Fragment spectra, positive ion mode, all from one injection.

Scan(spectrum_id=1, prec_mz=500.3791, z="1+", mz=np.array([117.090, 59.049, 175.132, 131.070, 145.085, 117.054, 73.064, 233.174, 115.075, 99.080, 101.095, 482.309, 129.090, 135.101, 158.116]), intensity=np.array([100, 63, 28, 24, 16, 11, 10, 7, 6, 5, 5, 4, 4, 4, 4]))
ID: Likely PPG (8), CC(O)COC(C)COC(C)COC(C)COC(C)COC(C)COC(C)COC(C)CO (C24H50O9, [M+NH4]+). Class: Organooxygen compounds. RT = 426 s.
Peaks: 59.049 = C3H7O+; 73.064 = C4H9O+; 99.080 = C6H11O+; 101.095 = C6H13O+; 115.075 = C6H11O2+; 117.054 = C5H9O3+; 117.090 = C6H13O2+; 129.090 = C7H13O2+; 131.070 = C6H11O3+; 135.101 = C6H15O3+; 145.085 = C7H13O3+; 175.132 = C9H19O3+; 233.174 = C12H25O4+
Structure candidates for C24H50O9 [M+NH4]+, most likely first: PPG (8), CC(O)COC(C)COC(C)COC(C)COC(C)COC(C)COC(C)COC(C)CO: 0.75; CC(O)COCC(C)OC(C)(C)OC(C)COCC(C)OC(C)(C)OC(C)COCC(C)O: 0.05; something else: 0.20

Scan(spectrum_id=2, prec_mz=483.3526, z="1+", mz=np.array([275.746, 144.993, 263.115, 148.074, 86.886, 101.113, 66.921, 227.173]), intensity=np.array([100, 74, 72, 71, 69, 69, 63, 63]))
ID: The ion is C24H51O9+. A better scan would help confirm this. RT = 428 s

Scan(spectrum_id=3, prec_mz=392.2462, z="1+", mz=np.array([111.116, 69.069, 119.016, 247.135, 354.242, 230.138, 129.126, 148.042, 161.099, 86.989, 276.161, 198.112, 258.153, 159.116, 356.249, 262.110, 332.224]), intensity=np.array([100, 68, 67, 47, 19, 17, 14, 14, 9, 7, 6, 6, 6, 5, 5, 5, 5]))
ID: Ion formula probably C19H38NO5S+. RT = 429 s.
Peaks: 69.069 = C5H9+; 86.989 = C3H3OS+; 111.116 = C8H15+; 119.016 = C4H7O2S+; 129.126 = C8H17O+; 148.042 = C5H10NO2S+; 159.116 = C12H15+; 161.099 = C8H17OS+; 198.112 = C10H16NO3+; 230.138 = C11H20NO4+; 247.135 = C12H23O3S+; 262.110 = C11H20NO4S+; 332.224 = C17H34NO3S+ (loss of C2H4O2)

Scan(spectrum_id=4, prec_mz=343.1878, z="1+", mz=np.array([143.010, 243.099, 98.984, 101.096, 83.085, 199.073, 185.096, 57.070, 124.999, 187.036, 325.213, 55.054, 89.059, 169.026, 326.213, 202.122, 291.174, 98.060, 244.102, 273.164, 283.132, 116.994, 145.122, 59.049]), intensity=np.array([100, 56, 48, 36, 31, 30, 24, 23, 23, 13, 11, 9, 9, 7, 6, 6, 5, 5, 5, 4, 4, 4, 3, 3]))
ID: Tentatively bis(2-butoxyethyl) 2-hydroxyethyl phosphate, CCCCOCCOP(=O)(OCCO)OCCOCCCC or a related isomer (C14H31O7P, [M+H]+). Class: Organic phosphoric acids and derivatives. RT = 436 s.
Peaks: 55.054 = C4H7+; 57.070 = C4H9+; 83.085 = C6H11+; 89.059 = C4H9O2+; 98.984 = H4O4P+; 101.096 = C6H13O+; 124.999 = C2H6O4P+; 143.010 = C2H8O5P+; 169.026 = C4H10O5P+; 185.096 = C13H13O+; 187.036 = C4H12O6P+; 199.073 = C6H16O5P+; 243.099 = C8H20O6P+
Structure candidates for C14H31O7P [M+H]+, most likely first: bis(2-butoxyethyl) 2-hydroxyethyl phosphate, CCCCOCCOP(=O)(OCCO)OCCOCCCC: 0.39; CCCCOCCOCCOP(=O)(O)OCCOCCCC (in silico): 0.04; something else: 0.57

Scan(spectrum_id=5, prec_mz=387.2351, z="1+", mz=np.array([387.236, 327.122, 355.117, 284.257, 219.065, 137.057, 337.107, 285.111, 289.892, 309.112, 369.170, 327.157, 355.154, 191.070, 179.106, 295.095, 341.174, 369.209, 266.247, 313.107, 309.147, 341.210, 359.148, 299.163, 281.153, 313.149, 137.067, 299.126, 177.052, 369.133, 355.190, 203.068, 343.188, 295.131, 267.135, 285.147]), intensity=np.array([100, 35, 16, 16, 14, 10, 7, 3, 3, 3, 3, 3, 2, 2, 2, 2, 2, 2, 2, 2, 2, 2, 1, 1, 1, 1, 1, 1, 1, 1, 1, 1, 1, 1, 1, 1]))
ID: The ion is C18H36NaO7+. This ion alone may not settle the call. RT = 436 s

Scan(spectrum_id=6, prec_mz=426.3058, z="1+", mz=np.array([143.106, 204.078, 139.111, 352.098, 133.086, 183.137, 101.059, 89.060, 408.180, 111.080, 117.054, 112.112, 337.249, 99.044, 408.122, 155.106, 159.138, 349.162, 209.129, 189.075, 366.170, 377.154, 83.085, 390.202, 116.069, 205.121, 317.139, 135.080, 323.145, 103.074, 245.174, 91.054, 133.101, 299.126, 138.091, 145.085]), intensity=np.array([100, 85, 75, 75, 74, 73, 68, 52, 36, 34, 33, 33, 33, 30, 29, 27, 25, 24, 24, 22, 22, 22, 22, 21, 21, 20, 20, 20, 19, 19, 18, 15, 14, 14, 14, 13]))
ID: The ion is C20H44NO8+. A better scan would help confirm this. RT = 442 s.
Peaks: 83.085 = C6H11+; 89.060 = C4H9O2+; 91.054 = C7H7+; 99.044 = C5H7O2+; 101.059 = C5H9O2+; 103.074 = C5H11O2+; 111.080 = C7H11O+; 117.054 = C5H9O3+; 133.086 = C6H13O3+; 133.101 = C10H13+; 135.080 = C9H11O+; 139.111 = C9H15O+; 143.106 = C8H15O2+; 145.085 = C7H13O3+; 155.106 = C9H15O2+; 159.138 = C9H19O2+; 183.137 = C11H19O2+; 189.075 = C8H13O5+; 205.121 = C13H17O2+

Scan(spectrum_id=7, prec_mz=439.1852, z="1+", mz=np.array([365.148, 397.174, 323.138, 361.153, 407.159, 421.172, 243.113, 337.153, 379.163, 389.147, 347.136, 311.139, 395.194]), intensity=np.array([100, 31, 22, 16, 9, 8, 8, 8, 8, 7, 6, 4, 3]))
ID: Likely formula C24H26N2O6 ([M+H]+, ion C24H27N2O6+). RT = 443 s.
Peaks: 323.138 = C19H19N2O3+; 337.153 = C20H21N2O3+; 361.153 = C22H21N2O3+ (loss of C2H6O3); 365.148 = C21H21N2O4+ (loss of C3H6O2); 379.163 = C22H23N2O4+ (loss of C2H4O2); 389.147 = C23H21N2O4+ (loss of CH6O2); 397.174 = C22H25N2O5+ (loss of C2H2O); 407.159 = C23H23N2O5+ (loss of CH4O)

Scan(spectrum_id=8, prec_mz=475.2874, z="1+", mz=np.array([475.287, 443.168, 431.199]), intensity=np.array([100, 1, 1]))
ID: The ion is C22H44NaO9+. This ion alone may not settle the call. RT = 445 s

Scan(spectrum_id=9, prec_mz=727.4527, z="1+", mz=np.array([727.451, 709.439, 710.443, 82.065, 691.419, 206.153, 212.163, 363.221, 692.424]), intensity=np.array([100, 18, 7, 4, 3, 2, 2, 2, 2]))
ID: Likely formula C41H62N2O9 ([M+H]+, ion C41H63N2O9+). A better scan would help confirm this. RT = 446 s.
Peaks: 82.065 = C5H8N+; 206.153 = C13H20NO+; 212.163 = C12H22NO2+; 709.439 = C41H61N2O8+ (loss of H2O); 727.451 = precursor

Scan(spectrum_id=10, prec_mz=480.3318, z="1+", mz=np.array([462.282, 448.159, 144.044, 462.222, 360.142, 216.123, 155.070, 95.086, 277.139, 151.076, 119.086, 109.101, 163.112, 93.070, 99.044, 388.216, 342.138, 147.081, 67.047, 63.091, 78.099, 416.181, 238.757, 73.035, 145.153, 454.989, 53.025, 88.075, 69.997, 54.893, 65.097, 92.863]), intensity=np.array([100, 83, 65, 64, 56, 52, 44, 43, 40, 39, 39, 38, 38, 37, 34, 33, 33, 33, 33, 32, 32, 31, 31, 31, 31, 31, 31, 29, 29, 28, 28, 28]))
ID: Ion formula probably C27H46NO6+. RT = 447 s

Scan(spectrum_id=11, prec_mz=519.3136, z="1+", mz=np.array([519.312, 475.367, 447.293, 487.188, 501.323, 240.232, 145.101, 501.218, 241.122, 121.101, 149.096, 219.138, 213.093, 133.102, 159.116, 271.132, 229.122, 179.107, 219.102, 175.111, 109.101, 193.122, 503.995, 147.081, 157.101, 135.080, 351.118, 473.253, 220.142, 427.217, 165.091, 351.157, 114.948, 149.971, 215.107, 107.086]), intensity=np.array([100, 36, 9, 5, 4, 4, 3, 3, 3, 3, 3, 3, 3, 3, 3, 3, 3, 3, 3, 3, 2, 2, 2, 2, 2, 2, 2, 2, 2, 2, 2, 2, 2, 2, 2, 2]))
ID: Ion formula probably C24H48NaO10+. A better scan would help confirm this. RT = 450 s

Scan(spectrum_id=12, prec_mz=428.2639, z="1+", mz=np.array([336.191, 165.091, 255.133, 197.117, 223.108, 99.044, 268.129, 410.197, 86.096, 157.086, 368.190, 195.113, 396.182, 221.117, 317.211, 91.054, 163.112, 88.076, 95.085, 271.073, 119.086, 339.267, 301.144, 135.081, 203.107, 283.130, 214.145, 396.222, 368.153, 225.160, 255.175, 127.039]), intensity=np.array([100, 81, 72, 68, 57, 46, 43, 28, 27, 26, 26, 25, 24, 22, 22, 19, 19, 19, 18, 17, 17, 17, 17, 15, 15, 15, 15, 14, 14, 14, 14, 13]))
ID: Ion formula probably C22H38NO7+. A better scan would help confirm this. RT = 453 s.
Peaks: 86.096 = C5H12N+; 88.076 = C4H10NO+; 91.054 = C7H7+; 95.085 = C7H11+; 99.044 = C5H7O2+; 119.086 = C9H11+; 127.039 = C6H7O3+; 157.086 = C8H13O3+; 163.112 = C11H15O+; 165.091 = C10H13O2+; 197.117 = C11H17O3+; 268.129 = C14H20O5+•; 317.211 = C20H29O3+; 336.191 = C19H28O5+•

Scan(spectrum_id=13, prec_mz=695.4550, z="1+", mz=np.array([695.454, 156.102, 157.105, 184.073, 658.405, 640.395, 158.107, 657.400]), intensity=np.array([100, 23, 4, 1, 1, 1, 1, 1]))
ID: The ion is C33H68NaO13+. This ion alone may not settle the call. RT = 453 s

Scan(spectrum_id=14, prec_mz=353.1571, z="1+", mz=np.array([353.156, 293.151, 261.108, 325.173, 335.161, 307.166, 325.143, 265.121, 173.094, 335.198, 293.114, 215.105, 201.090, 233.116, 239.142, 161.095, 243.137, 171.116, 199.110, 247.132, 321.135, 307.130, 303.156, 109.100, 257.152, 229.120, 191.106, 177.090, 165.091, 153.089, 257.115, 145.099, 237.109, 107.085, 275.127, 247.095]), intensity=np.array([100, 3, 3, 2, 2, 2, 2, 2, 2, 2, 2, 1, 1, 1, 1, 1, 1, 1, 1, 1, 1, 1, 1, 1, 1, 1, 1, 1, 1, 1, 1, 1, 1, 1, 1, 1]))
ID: Ion formula probably C16H26NaO7+. This ion alone may not settle the call. RT = 458 s

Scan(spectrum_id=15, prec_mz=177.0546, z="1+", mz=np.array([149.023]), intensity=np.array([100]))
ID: Tentatively Monoethyl phthalate, CCOC(=O)c1ccccc1C(=O)O (C10H10O4, [M+H-H2O]+). RT = 465 s.
Peaks: 149.023 = C8H5O3+ (loss of C2H4)
Structure candidates for C10H10O4 [M+H-H2O]+, most likely first: Monoethyl phthalate, CCOC(=O)c1ccccc1C(=O)O: 0.63; something else: 0.37

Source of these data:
Source given for the study: environmental samples
Instrument: LTQ Orbitrap Elite
This injection: latitude and longitude as deposited: 32.54 N, 117.13 W; method: LC-MS/MS positive mode, LTQ Orbitrap Elite; material: seawater or river water; site: Border Field; setting: surf zone; extract: PPL solid-phase extraction
Title: IB2020 Ocean-Air transport Non-targted MS/MS pos mode (partial)
